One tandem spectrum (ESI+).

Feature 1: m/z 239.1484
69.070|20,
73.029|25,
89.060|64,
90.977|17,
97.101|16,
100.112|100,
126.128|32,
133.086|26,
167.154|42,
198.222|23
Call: Tentative composition C10H23O6+. Much of the strong signal is not assigned to this ion. RT 7.7 min.

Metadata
MS platform: Q Exactive
Study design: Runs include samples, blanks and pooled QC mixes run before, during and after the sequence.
Dataset: Laboratory UC Berkeley Metabolomics
MassIVE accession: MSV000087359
